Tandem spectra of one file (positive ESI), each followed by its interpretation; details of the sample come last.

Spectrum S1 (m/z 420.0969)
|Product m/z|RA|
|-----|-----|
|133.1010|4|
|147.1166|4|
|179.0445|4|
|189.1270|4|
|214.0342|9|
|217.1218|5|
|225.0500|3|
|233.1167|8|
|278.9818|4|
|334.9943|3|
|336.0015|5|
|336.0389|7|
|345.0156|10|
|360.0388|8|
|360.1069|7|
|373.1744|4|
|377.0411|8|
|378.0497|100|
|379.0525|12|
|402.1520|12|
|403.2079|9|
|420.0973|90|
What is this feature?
Reads as metal adduct ion. Estimated probability 0.51. RT = 3.4 min

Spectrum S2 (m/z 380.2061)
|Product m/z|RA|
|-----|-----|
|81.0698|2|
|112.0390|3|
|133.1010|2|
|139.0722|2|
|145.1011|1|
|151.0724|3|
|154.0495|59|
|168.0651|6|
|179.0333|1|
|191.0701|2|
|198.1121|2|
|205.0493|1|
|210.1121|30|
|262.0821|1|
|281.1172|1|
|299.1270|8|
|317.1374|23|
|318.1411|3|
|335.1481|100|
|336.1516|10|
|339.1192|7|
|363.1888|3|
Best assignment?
Best ion formula, uncertain: C20H30NO6+. A better scan would help confirm this. Estimated probability 0.76. RT = 3.9 min.
Assigned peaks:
  154.0495 C7H8NO3+
  168.0651 C8H10NO3+
  210.1121 C11H16NO3+
  299.1270 C18H19O4+ loss of C2H11NO2
  317.1374 C18H21O5+ loss of C2H9NO
  335.1481 C18H23O6+ loss of C2H7N

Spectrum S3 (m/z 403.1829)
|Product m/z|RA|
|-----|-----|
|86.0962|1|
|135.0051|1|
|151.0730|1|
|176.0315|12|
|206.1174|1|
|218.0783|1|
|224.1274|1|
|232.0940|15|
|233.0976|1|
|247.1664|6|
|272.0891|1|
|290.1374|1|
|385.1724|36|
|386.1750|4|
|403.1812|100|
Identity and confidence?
Best ion formula, uncertain: C19H28N2NaO6+. Another ion of the same compound would help confirm this. Estimated probability 0.73. RT = 3.8 min.
Assigned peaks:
  176.0315 C7H7NNaO3+
  232.0940 C11H15NNaO3+
  247.1664 C14H24NaO2+
  385.1724 C19H26N2NaO5+ loss of H2O
  403.1812 C19H28N2NaO6+ precursor

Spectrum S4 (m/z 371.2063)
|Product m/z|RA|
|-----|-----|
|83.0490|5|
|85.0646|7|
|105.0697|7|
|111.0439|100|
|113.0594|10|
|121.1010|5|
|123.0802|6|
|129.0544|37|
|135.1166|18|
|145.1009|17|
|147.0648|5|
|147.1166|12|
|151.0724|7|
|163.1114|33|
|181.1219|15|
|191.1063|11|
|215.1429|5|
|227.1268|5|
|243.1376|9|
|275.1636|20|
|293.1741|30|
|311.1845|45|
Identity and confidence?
Ion C19H31O7+, likely [M+H]+ of C19H30O7; structure open. Estimated probability 0.88. RT = 3.6 min.
Assigned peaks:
  83.0490 C5H7O+
  85.0646 C5H9O+
  105.0697 C8H9+
  111.0439 C6H7O2+
  113.0594 C6H9O2+
  121.1010 C9H13+
  123.0802 C8H11O+
  129.0544 C6H9O3+
  135.1166 C10H15+
  145.1009 C11H13+
  147.0648 C6H11O4+
  147.1166 C11H15+
  163.1114 C11H15O+
  181.1219 C11H17O2+
  191.1063 C12H15O2+
  227.1268 C12H19O4+
  243.1376 C16H19O2+
  275.1636 C17H23O3+ loss of C2H8O4
  293.1741 C17H25O4+ loss of C2H6O3
  311.1845 C17H27O5+ loss of C2H4O2

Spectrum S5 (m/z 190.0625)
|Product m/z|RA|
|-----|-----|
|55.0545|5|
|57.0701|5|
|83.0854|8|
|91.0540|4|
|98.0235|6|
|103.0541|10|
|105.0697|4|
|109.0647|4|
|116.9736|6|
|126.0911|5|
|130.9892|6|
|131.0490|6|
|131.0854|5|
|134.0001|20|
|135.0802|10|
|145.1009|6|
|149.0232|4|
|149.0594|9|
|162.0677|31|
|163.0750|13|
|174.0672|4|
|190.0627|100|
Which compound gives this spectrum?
Ion C8H13ClNO2+, likely [M+H]+ of C8H12ClNO2; structure open. Estimated probability 0.73. RT = 3.5 min.
Assigned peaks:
  55.0545 C4H7+
  57.0701 C4H9+
  83.0854 C6H11+
  91.0540 C7H7+ loss of CH6ClNO2
  98.0235 C4H4NO2+ loss of C4H9Cl
  103.0541 C8H7+ loss of H6ClNO2
  105.0697 C8H9+ loss of H4ClNO2
  109.0647 C7H9O+ loss of CH4ClNO
  116.9736 C4H2ClO2+ loss of C4H11N
  126.0911 C7H12NO+ loss of CHClO
  130.9892 C5H4ClO2+ loss of C3H9N
  134.0001 C4H5ClNO2+ loss of C4H8
  162.0677 C7H13ClNO+ loss of CO
  190.0627 C8H13ClNO2+ precursor

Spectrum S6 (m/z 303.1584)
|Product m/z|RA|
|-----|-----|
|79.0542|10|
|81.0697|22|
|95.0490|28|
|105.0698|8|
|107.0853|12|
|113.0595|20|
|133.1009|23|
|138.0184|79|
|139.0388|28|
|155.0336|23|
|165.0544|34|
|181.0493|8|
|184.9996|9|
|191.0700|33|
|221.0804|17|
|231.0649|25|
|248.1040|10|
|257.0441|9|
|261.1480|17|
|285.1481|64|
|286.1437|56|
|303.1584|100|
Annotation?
Composition C18H23O4+; not identified further. Estimated probability 0.99. RT = 3.8 min.
Assigned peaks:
  79.0542 C6H7+
  81.0697 C6H9+
  95.0490 C6H7O+
  105.0698 C8H9+
  107.0853 C8H11+
  113.0595 C6H9O2+
  133.1009 C10H13+
  139.0388 C7H7O3+
  155.0336 C7H7O4+
  165.0544 C9H9O3+
  181.0493 C9H9O4+
  191.0700 C11H11O3+
  221.0804 C12H13O4+ loss of C6H10
  231.0649 C13H11O4+ loss of C5H12
  248.1040 C14H16O4+•
  261.1480 C16H21O3+ loss of C2H2O
  285.1481 C18H21O3+ loss of H2O
  303.1584 C18H23O4+ precursor

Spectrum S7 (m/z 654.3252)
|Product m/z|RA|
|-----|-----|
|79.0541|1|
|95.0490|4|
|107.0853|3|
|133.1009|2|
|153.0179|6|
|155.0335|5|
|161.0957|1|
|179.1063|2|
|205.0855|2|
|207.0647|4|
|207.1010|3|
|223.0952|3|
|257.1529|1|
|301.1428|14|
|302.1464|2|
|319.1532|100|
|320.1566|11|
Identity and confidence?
Ion C36H48NO10+, likely [2M+NH4]+ of C18H22O5; structure open. Another ion of the same compound would help confirm this. Estimated probability 0.88. RT = 3.6 min.
Assigned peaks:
  95.0490 C6H7O+
  153.0179 C7H5O4+
  155.0335 C7H7O4+
  301.1428 C18H21O4+
  319.1532 C18H23O5+

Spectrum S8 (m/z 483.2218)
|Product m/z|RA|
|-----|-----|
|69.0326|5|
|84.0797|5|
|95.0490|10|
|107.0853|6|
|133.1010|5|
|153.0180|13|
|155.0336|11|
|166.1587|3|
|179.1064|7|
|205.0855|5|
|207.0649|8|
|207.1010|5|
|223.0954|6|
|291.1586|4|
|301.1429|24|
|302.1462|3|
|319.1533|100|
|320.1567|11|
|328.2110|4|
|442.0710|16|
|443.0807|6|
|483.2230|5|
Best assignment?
Best ion formula, uncertain: C24H35O10+. Estimated probability 0.65. RT = 3.0 min.
Assigned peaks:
  69.0326 C4H5O+
  95.0490 C6H7O+
  107.0853 C8H11+
  133.1010 C10H13+
  153.0180 C7H5O4+
  155.0336 C7H7O4+
  179.1064 C11H15O2+
  205.0855 C12H13O3+
  207.0649 C11H11O4+
  207.1010 C12H15O3+
  223.0954 C12H15O4+
  301.1429 C18H21O4+
  319.1533 C18H23O5+
  483.2230 C24H35O10+ precursor

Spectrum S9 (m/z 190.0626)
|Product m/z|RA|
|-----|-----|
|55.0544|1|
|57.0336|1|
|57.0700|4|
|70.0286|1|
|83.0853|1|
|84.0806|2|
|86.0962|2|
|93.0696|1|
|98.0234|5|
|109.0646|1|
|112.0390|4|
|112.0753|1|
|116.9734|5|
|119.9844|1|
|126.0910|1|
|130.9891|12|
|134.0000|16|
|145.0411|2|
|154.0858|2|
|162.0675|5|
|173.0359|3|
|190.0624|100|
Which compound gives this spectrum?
Ion C8H13ClNO2+, likely [M+H]+ of C8H12ClNO2; structure open. Estimated probability 0.77. RT = 3.1 min.
Assigned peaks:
  55.0544 C4H7+
  57.0336 C3H5O+
  57.0700 C4H9+
  70.0286 C3H4NO+
  83.0853 C6H11+
  84.0806 C5H10N+
  86.0962 C5H12N+
  93.0696 C7H9+ loss of CH4ClNO2
  98.0234 C4H4NO2+ loss of C4H9Cl
  109.0646 C7H9O+ loss of CH4ClNO
  112.0390 C5H6NO2+ loss of C3H7Cl
  112.0753 C6H10NO+ loss of C2H3ClO
  116.9734 C4H2ClO2+ loss of C4H11N
  119.9844 C3H3ClNO2+ loss of C5H10
  126.0910 C7H12NO+ loss of CHClO
  130.9891 C5H4ClO2+ loss of C3H9N
  134.0000 C4H5ClNO2+ loss of C4H8
  145.0411 C7H10ClO+ loss of CH3NO
  154.0858 C8H12NO2+ loss of HCl
  162.0675 C7H13ClNO+ loss of CO
  173.0359 C8H10ClO2+ loss of NH3
  190.0624 C8H13ClNO2+ precursor

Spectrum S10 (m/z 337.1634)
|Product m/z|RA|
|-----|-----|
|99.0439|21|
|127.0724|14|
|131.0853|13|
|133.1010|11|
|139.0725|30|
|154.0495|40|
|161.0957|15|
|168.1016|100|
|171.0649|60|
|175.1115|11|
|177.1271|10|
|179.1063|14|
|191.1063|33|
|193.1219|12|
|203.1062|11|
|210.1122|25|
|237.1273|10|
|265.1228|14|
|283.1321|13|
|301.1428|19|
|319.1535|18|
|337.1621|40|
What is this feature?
Ion C18H25O6+, likely [M+H]+ of C18H24O6; structure open. A better scan would help confirm this. Estimated probability 0.74. RT = 3.3 min.
Assigned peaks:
  99.0439 C5H7O2+
  131.0853 C10H11+
  133.1010 C10H13+
  161.0957 C11H13O+
  171.0649 C8H11O4+
  175.1115 C12H15O+
  177.1271 C12H17O+
  179.1063 C11H15O2+
  191.1063 C12H15O2+
  193.1219 C12H17O2+
  203.1062 C13H15O2+
  237.1273 C17H17O+
  265.1228 C18H17O2+ loss of H8O4
  283.1321 C18H19O3+ loss of 3 H2O
  301.1428 C18H21O4+ loss of 2 H2O
  319.1535 C18H23O5+ loss of H2O
  337.1621 C18H25O6+ precursor

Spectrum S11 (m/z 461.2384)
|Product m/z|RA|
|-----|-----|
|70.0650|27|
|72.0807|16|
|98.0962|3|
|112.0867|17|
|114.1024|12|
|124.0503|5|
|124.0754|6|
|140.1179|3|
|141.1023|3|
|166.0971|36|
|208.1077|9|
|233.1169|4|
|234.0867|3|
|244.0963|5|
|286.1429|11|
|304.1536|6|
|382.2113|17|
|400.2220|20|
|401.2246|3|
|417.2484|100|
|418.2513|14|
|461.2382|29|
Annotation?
Ion C23H33N4O6+, likely [M+H]+ of C23H32N4O6; structure open. Estimated probability 0.82. RT = 3.1 min.
Assigned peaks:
  70.0650 C4H8N+
  72.0807 C4H10N+
  112.0867 C5H10N3+
  114.1024 C5H12N3+
  124.0503 C5H6N3O+
  124.0754 C7H10NO+
  166.0971 C8H12N3O+
  208.1077 C10H14N3O2+
  244.0963 C14H14NO3+
  286.1429 C17H20NO3+
  304.1536 C17H22NO4+
  382.2113 C22H28N3O3+ loss of CH5NO3
  400.2220 C22H30N3O4+ loss of CH3NO2
  417.2484 C22H33N4O4+ loss of CO2
  461.2382 C23H33N4O6+ precursor

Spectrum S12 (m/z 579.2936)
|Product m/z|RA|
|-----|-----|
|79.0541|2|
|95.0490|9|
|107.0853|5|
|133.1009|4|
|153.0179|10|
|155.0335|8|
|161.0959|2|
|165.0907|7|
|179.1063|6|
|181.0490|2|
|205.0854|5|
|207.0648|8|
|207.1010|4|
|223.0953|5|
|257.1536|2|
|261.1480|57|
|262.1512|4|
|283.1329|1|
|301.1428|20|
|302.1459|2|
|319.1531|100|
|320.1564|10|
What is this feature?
Candidate ion formulas, none certain: C34H43O8+ (score 0.84, explains 91%). Under C34H43O8+: assigned ions: 319.1531 C18H23O5+, 301.1428 C18H21O4+, 261.1480 C16H21O3+, 223.0953 C12H15O4+, 207.1010 C12H15O3+, 207.0648 C11H11O4+, 205.0854 C12H13O3+, 179.1063 C11H15O2+, 165.0907 C10H13O2+, 155.0335 C7H7O4+, 153.0179 C7H5O4+, 107.0853 C8H11+, 95.0490 C6H7O+. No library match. RT = 3.7 min

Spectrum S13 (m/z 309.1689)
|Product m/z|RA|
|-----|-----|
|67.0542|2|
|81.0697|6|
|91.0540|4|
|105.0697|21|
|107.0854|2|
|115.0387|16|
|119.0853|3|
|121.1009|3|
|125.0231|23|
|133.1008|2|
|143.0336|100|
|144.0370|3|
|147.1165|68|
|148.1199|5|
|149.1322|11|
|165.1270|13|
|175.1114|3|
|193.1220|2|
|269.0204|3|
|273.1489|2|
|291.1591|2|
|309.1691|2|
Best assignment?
Composition C17H25O5+; not identified further. A better scan would help confirm this. Estimated probability 0.90. RT = 3.8 min.
Assigned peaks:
  81.0697 C6H9+
  105.0697 C8H9+
  115.0387 C5H7O3+
  125.0231 C6H5O3+
  143.0336 C6H7O4+
  147.1165 C11H15+
  149.1322 C11H17+
  165.1270 C11H17O+
  309.1691 C17H25O5+ precursor

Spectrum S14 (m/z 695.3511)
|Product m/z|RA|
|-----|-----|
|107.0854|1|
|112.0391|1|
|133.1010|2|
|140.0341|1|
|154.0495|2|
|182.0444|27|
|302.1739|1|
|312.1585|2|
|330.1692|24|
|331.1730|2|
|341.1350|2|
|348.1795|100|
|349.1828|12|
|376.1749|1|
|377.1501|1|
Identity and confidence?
Best ion formula, uncertain: C38H51N2O10+. Estimated probability 0.53. RT = 3.9 min.
Assigned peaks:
  182.0444 C8H8NO4+
  330.1692 C19H24NO4+
  348.1795 C19H26NO5+

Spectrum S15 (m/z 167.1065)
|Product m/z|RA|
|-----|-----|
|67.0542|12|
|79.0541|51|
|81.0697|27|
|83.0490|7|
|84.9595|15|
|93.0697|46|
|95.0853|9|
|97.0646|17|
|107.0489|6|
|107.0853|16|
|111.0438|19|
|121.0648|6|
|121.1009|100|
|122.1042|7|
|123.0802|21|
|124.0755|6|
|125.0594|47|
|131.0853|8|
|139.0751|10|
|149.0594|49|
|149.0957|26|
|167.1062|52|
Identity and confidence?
Ion C10H15O2+, likely [M+H]+ of C10H14O2; structure open. Estimated probability 0.78. RT = 3.3 min.
Assigned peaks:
  67.0542 C5H7+
  79.0541 C6H7+ loss of C4H8O2
  81.0697 C6H9+ loss of C4H6O2
  83.0490 C5H7O+ loss of C5H8O
  93.0697 C7H9+ loss of C3H6O2
  95.0853 C7H11+ loss of C3H4O2
  97.0646 C6H9O+ loss of C4H6O
  107.0489 C7H7O+ loss of C3H8O
  107.0853 C8H11+ loss of C2H4O2
  111.0438 C6H7O2+ loss of C4H8
  121.0648 C8H9O+ loss of C2H6O
  121.1009 C9H13+ loss of CH2O2
  123.0802 C8H11O+ loss of C2H4O
  125.0594 C7H9O2+ loss of C3H6
  131.0853 C10H11+ loss of 2 H2O
  139.0751 C8H11O2+ loss of C2H4
  149.0957 C10H13O+ loss of H2O
  167.1062 C10H15O2+ precursor

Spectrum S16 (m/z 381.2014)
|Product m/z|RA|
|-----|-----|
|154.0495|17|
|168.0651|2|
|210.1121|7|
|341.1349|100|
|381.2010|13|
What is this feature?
Best ion formula, uncertain: C22H30NaO4+. Another ion of the same compound would help confirm this. Some main peaks are unassigned, so the spectrum may be mixed. RT = 3.9 min

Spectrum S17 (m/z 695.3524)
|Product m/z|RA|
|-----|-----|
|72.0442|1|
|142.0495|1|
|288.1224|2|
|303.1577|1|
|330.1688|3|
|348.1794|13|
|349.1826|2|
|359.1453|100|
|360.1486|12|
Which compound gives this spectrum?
Best ion formula, uncertain: C38H51N2O10+. Another ion of the same compound would help confirm this. Estimated probability 0.53. RT = 3.4 min.
Assigned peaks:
  348.1794 C19H26NO5+
  359.1453 C15H23N2O8+

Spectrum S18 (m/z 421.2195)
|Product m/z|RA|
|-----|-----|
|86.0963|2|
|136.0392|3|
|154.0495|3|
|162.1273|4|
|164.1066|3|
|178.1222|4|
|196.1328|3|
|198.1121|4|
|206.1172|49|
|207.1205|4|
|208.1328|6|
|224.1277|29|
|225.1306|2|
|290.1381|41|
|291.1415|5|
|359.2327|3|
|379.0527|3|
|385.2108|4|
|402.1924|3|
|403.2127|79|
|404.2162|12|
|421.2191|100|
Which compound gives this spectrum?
Composition C21H34NaO7+; not identified further. A better scan would help confirm this. RT = 3.8 min

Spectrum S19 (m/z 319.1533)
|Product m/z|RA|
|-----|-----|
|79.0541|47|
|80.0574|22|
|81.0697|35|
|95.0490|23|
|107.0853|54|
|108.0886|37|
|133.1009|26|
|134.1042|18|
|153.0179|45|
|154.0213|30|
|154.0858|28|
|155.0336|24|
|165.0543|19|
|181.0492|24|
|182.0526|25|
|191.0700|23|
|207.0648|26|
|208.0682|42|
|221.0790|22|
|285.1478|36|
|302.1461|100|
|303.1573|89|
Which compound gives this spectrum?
Ion C18H23O5+, likely [M+H]+ of C18H22O5; structure open. RT = 3.7 min

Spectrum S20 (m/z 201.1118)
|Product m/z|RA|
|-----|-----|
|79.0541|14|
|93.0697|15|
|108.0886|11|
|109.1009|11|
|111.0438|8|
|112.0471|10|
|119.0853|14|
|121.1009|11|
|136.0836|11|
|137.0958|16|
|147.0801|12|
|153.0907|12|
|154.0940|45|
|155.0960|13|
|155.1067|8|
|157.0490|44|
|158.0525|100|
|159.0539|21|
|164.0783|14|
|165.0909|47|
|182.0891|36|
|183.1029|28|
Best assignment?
Composition C10H17O4+; not identified further. A better scan would help confirm this. RT = 2.9 min

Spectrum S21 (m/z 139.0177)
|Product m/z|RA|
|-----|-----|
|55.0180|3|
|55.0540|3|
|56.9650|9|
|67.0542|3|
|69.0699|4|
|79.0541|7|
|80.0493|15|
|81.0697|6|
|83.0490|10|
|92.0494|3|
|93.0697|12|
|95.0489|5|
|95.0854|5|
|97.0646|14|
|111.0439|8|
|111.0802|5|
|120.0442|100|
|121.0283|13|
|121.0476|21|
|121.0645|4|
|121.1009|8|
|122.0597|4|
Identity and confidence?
No formula scored well. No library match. RT = 3.1 min

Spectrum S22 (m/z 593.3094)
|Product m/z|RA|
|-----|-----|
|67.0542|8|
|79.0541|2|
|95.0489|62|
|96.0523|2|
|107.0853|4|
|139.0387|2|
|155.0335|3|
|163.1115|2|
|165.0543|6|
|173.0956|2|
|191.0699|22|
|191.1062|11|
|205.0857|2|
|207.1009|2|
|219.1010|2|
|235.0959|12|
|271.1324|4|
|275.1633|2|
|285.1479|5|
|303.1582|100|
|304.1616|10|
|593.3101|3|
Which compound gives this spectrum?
Candidate ion formulas, none certain: C35H45O8+ (score 0.82, explains 92%). Under C35H45O8+: assigned ions: 303.1582 C18H23O4+, 285.1479 C18H21O3+, 235.0959 C13H15O4+, 191.1062 C12H15O2+, 191.0699 C11H11O3+, 165.0543 C9H9O3+, 95.0489 C6H7O+, 67.0542 C5H7+. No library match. RT = 3.5 min

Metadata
Sample origin: Alternaria
MS platform: Q Exactive
Study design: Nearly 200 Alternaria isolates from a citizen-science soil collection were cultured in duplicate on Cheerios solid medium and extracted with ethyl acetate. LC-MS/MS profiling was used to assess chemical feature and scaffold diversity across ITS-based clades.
Material: fungal culture extract
Time: 3 weeks
Extract: ethyl acetate
Method: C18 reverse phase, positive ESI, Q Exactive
Project: Chemical and Genetic Fungal Diversity
MassIVE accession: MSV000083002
